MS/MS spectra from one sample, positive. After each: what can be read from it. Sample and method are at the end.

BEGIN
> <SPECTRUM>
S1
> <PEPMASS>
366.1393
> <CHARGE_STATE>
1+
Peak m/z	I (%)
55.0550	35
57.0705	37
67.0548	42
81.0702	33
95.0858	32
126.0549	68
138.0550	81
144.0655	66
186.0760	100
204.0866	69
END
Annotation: Mass differences fit C6H10O5 to 204.0866, C6H12O6 to 186.0760. Fragments with one fitting formula: 144.0655 C6H10NO3+, 138.0550 C7H8NO2+, 126.0549 C6H8NO2+, 95.0858 C7H11+, 81.0702 C6H9+, 67.0548 C5H7+. Observed at 185 s.

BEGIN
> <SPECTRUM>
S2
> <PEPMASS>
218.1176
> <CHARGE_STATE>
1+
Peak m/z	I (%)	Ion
57.0706	9	C4H9+
79.0548	4	C6H7+
91.0548	4	C7H7+
105.0702	5	C8H9+
162.0912	16	C10H12NO+ (loss of C3H4O)
190.0861	4	C11H12NO2+ (loss of C2H4)
190.1227	5	C12H16NO+ (loss of CO)
193.9989	4
200.1277	19
218.1177	100	C13H16NO2+ (precursor)
END
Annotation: Likely formula C13H15NO2 ([M+H]+, ion C13H16NO2+). Observed at 192 s.
Ranked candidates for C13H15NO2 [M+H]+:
  0.48 Securinine, O=C1C=C2C=CC3CC2(O1)C1CCCCN31
  0.06 O=Cc1cc2c3c(c1O)CCCN3CCC2
  0.03 C=C1CC23CC(=C)CC2(C1)C(=O)N(C)C3=O
  0.43 not listed

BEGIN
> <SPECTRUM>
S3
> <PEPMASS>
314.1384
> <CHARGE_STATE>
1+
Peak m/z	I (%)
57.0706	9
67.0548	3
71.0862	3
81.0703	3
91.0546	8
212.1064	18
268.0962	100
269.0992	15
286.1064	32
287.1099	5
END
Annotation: Ion formula C18H20NO4+; adduct and structure open. Observed at 288 s.

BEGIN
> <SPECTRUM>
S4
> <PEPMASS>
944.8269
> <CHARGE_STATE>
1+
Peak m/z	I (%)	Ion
67.0548	90	C5H7+
69.0704	46	C5H9+
72.0813	100	C4H10N+
81.0703	84	C6H9+
91.0547	49	C7H7+
93.0703	57	C7H9+
95.0858	72	C7H11+
601.5180	51
615.4978	45	C39H67O5+
617.5128	66
END
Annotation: Ion formula probably C59H110NO7+. This ion alone may not settle the call. Observed at 316 s.

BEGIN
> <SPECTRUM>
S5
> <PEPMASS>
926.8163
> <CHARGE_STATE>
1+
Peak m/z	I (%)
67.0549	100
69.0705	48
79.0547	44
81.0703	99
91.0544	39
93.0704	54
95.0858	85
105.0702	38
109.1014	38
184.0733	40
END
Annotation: Fragments with one fitting formula: 109.1014 C8H13+, 105.0702 C8H9+, 95.0858 C7H11+, 93.0704 C7H9+, 91.0544 C7H7+, 81.0703 C6H9+, 79.0547 C6H7+, 69.0705 C5H9+. Possible markers: 91.0544 (benzyl or tropylium). Observed at 263 s.

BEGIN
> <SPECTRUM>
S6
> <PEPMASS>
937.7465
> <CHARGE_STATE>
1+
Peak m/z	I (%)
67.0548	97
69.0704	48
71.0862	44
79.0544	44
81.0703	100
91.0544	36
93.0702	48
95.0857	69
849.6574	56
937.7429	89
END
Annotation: Fragments with one fitting formula: 95.0857 C7H11+, 93.0702 C7H9+, 91.0544 C7H7+, 81.0703 C6H9+, 79.0544 C6H7+, 69.0704 C5H9+, 67.0548 C5H7+. Possible markers: 91.0544 (benzyl or tropylium). Observed at 321 s.

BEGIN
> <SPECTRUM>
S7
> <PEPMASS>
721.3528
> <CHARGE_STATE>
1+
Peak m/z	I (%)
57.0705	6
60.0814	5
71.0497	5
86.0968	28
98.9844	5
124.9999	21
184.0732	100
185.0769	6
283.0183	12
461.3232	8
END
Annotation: Fragments with one fitting formula: 86.0968 C5H12N+, 71.0497 C4H7O+. Observed at 212 s.

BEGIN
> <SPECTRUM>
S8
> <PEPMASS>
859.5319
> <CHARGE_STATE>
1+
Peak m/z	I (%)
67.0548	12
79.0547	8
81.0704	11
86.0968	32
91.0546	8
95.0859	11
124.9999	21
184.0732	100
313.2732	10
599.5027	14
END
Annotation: Fragments with one fitting formula: 95.0859 C7H11+, 91.0546 C7H7+, 86.0968 C5H12N+, 81.0704 C6H9+, 79.0547 C6H7+, 67.0548 C5H7+. Observed at 234 s.

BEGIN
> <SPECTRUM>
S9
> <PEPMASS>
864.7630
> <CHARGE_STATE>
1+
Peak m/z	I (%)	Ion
67.0548	88	C5H7+
69.0704	42	C5H9+
71.0860	68	C5H11+
79.0547	39	C6H7+
81.0703	96	C6H9+
93.0701	39	C7H9+
95.0858	84	C7H11+
109.1012	37	C8H13+
551.5024	71
591.4975	100
END
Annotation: Likely formula C53H98O7 ([M+NH4]+, ion C53H102NO7+). Observed at 324 s.

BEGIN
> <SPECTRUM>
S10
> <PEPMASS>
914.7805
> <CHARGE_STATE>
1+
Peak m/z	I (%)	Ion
67.0548	83	C5H7+
69.0704	43	C5H9+
79.0547	38	C6H7+
81.0703	87	C6H9+
93.0702	51	C7H9+
95.0858	68	C7H11+
277.2155	49
603.5336	42
615.4965	100
616.5007	37
END
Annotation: Ion formula probably C57H104NO7+. Observed at 265 s.

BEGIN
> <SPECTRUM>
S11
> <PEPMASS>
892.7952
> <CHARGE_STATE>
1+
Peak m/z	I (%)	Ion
67.0548	92	C5H7+
69.0705	46	C5H9+
71.0861	34	C5H11+
79.0547	44	C6H7+
81.0703	100	C6H9+
93.0702	51	C7H9+
95.0858	90	C7H11+
109.1014	41	C8H13+
591.4969	48
597.4870	50
END
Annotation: Ion formula probably C55H106NO7+. Observed at 299 s.

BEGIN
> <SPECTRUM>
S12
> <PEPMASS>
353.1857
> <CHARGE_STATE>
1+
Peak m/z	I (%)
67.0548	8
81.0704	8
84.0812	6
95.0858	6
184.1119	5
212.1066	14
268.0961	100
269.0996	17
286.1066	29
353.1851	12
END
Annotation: Ion formula C21H25N2O3+; adduct and structure open. Observed at 180 s.

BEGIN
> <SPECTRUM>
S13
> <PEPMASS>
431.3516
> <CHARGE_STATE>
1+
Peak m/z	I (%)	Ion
57.0706	36	C4H9+
71.0861	25	C5H11+
81.0704	15	C6H9+
95.0859	16	C7H11+
151.0751	31	C9H11O2+
165.0907	33	C10H13O2+
167.0701	100	C9H11O3+
184.0731	21
207.1013	17	C12H15O3+
431.3504	57	C28H47O3+ (precursor)
END
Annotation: Ion formula probably C28H47O3+. Observed at 236 s.
Ranked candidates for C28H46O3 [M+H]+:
  0.09 CC(=CCC1=C(O)C(C)=C(C)C(=O)C1=O)CCCC(C)CCCC(C)CCCC(C)C
  0.07 CC1=C(C)C2=C(CCC(C)(CCCC(C)CCCC(C)CCCC(C)C)O2)C(=O)C1=O
  0.04 COC1=C(CC=C(C)CCCC(C)CCCC(C)CCCC(C)C)C(=O)C(C)=CC1=O
  0.03 Cc1c(O)cc2c(c1C)OC(C)(CCCC(C)CCCC(C)CCCC(C)C)CC2=O
  0.77 not listed

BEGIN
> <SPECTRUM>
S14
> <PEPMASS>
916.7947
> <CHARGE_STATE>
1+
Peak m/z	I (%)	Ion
67.0548	64	C5H7+
69.0704	40	C5H9+
79.0547	40	C6H7+
81.0703	70	C6H9+
93.0702	51	C7H9+
95.0858	50	C7H11+
277.2155	100
577.5175	41
615.4957	97
616.5007	54
END
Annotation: Ion formula probably C57H106NO7+. Observed at 228 s.

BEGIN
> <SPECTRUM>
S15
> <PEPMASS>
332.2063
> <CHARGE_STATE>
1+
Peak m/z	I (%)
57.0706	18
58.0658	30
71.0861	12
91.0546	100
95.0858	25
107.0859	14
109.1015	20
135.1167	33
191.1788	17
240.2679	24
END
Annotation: Fragments with one fitting formula: 135.1167 C10H15+, 109.1015 C8H13+, 107.0859 C8H11+, 95.0858 C7H11+, 91.0546 C7H7+, 71.0861 C5H11+. Possible markers: 91.0546 (benzyl or tropylium). Candidate ion formulas, none certain: C16H30NO6+ (55% of fragment height). Observed at 280 s.

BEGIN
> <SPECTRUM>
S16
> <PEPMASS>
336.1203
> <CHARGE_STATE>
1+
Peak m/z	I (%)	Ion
55.0550	7	C4H7+
57.0706	6	C4H9+
67.0548	10	C5H7+
69.0705	12	C5H9+
81.0703	9	C6H9+
83.0860	7	C6H11+
95.0858	8	C7H11+
97.1015	6	C7H13+
109.1010	5	C8H13+
336.1199	100	C18H19NNaO4+ (precursor)
END
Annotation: Tentatively Coumarin 314, CCOC(=O)c1cc2cc3c4c(c2oc1=O)CCCN4CCC3 or a related isomer (C18H19NO4, [M+Na]+). This ion alone may not settle the call. Observed at 211 s.

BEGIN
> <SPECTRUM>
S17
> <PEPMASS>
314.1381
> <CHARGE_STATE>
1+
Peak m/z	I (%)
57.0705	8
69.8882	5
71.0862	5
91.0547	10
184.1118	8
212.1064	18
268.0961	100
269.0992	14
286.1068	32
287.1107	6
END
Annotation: Ion formula C18H20NO4+; adduct and structure open. Observed at 265 s.

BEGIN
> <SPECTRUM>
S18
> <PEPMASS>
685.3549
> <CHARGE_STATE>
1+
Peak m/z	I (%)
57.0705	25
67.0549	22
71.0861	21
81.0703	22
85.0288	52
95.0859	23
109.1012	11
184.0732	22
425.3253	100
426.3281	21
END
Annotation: Fragments with one fitting formula: 109.1012 C8H13+, 95.0859 C7H11+, 85.0288 C4H5O2+, 81.0703 C6H9+, 71.0861 C5H11+. Observed at 213 s.

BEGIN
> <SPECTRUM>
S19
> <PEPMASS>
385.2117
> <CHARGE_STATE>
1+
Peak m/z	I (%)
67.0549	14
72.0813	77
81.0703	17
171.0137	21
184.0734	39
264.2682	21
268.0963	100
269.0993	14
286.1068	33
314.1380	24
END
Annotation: Fragments with one fitting formula: 81.0703 C6H9+, 72.0813 C4H10N+. Observed at 182 s.

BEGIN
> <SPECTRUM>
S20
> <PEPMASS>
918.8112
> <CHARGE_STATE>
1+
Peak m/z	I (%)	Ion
67.0548	92	C5H7+
69.0704	41	C5H9+
79.0547	42	C6H7+
81.0703	100	C6H9+
91.0546	43	C7H7+
93.0702	49	C7H9+
95.0858	82	C7H11+
277.2155	61
575.5026	88
617.5124	71
END
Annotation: Ion formula probably C57H108NO7+. Observed at 315 s.

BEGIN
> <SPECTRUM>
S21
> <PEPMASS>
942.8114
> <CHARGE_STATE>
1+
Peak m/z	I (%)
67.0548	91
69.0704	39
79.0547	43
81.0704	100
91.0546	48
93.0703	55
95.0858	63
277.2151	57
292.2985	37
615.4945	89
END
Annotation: Fragments with one fitting formula: 95.0858 C7H11+, 93.0703 C7H9+, 91.0546 C7H7+, 81.0704 C6H9+, 79.0547 C6H7+, 69.0704 C5H9+, 67.0548 C5H7+. Possible markers: 91.0546 (benzyl or tropylium). Observed at 293 s.

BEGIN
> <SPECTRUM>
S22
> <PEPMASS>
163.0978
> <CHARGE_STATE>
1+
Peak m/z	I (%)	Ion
54.0345	17	C3H4N+
81.0451	17	C4H5N2+ (loss of C4H6N2)
83.0608	30	C4H7N2+ (loss of C4H4N2)
107.0606	19	C6H7N2+ (loss of C2H4N2)
122.0713	34	C6H8N3+ (loss of C2H3N)
123.0554	24
123.0795	16	C6H9N3+•
124.0872	24	C6H10N3+ (loss of C2HN)
148.0867	23
163.0977	100	C8H11N4+ (precursor)
END
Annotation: Ion formula probably C8H11N4+. Observed at 227 s.

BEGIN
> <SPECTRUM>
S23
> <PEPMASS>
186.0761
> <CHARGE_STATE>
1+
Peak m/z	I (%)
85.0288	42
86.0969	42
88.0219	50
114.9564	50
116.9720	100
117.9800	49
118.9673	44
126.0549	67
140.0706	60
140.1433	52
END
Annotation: Ion formula C8H12NO4+; adduct and structure open. Observed at 223 s.

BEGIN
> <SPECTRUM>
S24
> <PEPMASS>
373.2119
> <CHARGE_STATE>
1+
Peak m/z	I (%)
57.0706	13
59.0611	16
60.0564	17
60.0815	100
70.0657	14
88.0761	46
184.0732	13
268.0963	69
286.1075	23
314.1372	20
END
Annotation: Fragments with one fitting formula: 88.0761 C4H10NO+, 70.0657 C4H8N+. Observed at 182 s.

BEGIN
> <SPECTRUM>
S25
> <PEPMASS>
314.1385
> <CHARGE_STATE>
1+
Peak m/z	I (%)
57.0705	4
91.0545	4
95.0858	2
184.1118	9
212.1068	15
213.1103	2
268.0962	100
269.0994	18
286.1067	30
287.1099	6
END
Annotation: [M+H]+ of C18H19NO4, probably Coumarin 314, CCOC(=O)c1cc2cc3c4c(c2oc1=O)CCCN4CCC3. Observed at 199 s.

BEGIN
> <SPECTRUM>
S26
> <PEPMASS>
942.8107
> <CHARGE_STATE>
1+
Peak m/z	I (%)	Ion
67.0548	55	C5H7+
79.0548	38	C6H7+
81.0704	64	C6H9+
93.0703	44	C7H9+
95.0859	50	C7H11+
179.1430	42	C12H19O+
277.2159	94	C18H29O2+
603.5339	80
615.4969	100
616.5002	42
END
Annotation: Ion formula probably C59H108NO7+. Observed at 250 s.

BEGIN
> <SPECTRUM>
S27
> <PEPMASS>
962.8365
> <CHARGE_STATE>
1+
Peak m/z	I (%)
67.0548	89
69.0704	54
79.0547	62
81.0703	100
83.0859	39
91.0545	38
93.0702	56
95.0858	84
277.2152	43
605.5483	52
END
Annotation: Fragments with one fitting formula: 95.0858 C7H11+, 93.0702 C7H9+, 91.0545 C7H7+, 83.0859 C6H11+, 81.0703 C6H9+, 79.0547 C6H7+, 69.0704 C5H9+, 67.0548 C5H7+. Possible markers: 91.0545 (benzyl or tropylium). Observed at 267 s.

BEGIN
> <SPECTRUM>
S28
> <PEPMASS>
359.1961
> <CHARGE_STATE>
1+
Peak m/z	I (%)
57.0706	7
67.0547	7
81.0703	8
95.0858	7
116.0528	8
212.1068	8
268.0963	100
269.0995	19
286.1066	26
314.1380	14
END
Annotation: Ion formula C20H27N2O4+; adduct and structure open. Much of the strong signal is not assigned to this ion. Observed at 180 s.

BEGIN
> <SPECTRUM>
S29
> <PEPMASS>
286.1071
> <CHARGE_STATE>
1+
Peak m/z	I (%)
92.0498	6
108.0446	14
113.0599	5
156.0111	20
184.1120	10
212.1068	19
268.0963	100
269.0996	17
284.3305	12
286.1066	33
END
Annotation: Ion formula C16H16NO4+; adduct and structure open. Observed at 179 s.

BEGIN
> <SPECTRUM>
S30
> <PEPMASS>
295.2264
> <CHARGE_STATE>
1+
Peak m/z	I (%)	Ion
57.0706	37	C4H9+
58.0658	37
59.0498	100	C3H7O+
67.0548	65	C5H7+
79.0547	30	C6H7+
81.0704	54	C6H9+
93.0701	35	C7H9+
95.0858	59	C7H11+
107.0856	31	C8H11+
277.2159	60	C18H29O2+ (loss of H2O)
END
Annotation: Likely formula C18H30O3 ([M+H]+, ion C18H31O3+). Class: Fatty Acyls. Observed at 303 s.

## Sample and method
MS platform: Q Exactive Plus
Preparation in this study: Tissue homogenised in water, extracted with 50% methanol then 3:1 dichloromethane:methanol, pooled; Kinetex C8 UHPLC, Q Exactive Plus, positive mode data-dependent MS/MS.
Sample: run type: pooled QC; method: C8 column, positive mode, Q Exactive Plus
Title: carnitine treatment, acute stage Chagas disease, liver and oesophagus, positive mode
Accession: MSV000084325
